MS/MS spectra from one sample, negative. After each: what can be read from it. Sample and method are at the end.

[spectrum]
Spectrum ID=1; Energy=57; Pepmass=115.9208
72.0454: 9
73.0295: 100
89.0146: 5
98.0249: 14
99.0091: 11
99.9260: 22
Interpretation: No confident formula. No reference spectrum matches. The spectrum may be mixed. Eluted at 225 s.

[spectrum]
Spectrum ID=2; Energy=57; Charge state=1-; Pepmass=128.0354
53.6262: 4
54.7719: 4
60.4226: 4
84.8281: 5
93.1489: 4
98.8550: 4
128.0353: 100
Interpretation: Ion formula probably C5H6NO3-. This scan alone may not settle the call. Eluted at 225 s.

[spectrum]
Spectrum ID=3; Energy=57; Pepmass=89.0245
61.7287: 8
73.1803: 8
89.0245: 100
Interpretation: Composition C3H5O3-; not identified further. This scan alone may not settle the call. Eluted at 221 s.

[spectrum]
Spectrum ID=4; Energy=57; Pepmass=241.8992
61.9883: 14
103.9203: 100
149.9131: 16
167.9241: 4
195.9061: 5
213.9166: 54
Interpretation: Reads as inorganic or metal-containing ion. Eluted at 219 s.

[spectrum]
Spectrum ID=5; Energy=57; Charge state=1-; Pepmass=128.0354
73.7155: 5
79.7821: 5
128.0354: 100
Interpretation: Ion formula probably C5H6NO3-. This scan alone may not settle the call. Eluted at 220 s.

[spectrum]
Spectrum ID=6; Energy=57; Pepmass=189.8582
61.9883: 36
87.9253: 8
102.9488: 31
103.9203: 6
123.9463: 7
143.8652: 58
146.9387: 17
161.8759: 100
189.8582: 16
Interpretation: Reads as inorganic or metal-containing ion. Eluted at 223 s.

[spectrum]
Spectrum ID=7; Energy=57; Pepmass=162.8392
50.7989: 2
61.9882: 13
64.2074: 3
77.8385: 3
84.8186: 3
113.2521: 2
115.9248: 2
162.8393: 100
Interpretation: Reads as inorganic or metal-containing ion. This scan alone may not settle the call. Eluted at 227 s.

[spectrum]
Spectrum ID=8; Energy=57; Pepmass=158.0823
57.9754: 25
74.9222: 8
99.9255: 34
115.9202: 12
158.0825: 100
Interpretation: Ion formula probably C7H12NO3-. Eluted at 219 s.

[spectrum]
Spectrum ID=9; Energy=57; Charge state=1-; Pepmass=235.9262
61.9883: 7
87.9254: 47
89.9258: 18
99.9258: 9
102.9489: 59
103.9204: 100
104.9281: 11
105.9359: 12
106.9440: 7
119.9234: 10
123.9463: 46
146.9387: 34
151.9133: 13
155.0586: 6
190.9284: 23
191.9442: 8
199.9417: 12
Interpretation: Reads as inorganic or metal-containing ion. Eluted at 224 s.

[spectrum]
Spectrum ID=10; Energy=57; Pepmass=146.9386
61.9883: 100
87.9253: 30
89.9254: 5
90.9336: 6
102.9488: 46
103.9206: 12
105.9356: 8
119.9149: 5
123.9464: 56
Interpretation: Reads as inorganic or metal-containing ion. Eluted at 218 s.

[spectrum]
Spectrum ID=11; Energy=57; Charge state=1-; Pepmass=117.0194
73.0296: 100 = C3H5O2- loss of CO2
99.0089: 10 = C4H3O3- loss of H2O
99.9259: 12
117.0195: 20 = C4H5O4- (precursor)
Interpretation: [M-H]- of C4H6O4, probably Succinic acid, O=C(O)CCC(=O)O. Eluted at 225 s.
Candidates for C4H6O4 [M-H]-, with the chance of each: Succinic acid, O=C(O)CCC(=O)O: 0.74; none of these: 0.26

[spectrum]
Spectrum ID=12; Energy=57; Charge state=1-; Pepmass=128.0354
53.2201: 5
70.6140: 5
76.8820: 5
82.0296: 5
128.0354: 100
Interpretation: Composition C5H6NO3-; not identified further. This scan alone may not settle the call. Eluted at 209 s.

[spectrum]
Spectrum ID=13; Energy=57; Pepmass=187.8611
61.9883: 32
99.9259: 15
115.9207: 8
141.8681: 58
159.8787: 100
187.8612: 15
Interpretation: Reads as inorganic or metal-containing ion. Eluted at 208 s.

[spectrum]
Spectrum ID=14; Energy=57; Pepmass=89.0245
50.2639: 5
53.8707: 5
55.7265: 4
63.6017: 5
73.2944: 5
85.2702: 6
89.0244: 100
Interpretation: Composition C3H5O3-; not identified further. This scan alone may not settle the call. Eluted at 226 s.

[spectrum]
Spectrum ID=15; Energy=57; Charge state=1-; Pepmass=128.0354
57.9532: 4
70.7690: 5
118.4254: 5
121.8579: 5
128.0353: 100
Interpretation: Composition C5H6NO3-; not identified further. This scan alone may not settle the call. Eluted at 214 s.

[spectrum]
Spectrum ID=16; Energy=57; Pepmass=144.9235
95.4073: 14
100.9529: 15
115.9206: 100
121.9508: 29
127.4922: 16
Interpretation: Reads as inorganic or metal-containing ion. Eluted at 211 s.

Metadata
Source given for the study: Eggerthella lenta
MS platform: Thermo Q Exactive HF hybrid Orbitrap
Sample: material: Bacterial culture supernatant; arg group: R; time: 56
Project: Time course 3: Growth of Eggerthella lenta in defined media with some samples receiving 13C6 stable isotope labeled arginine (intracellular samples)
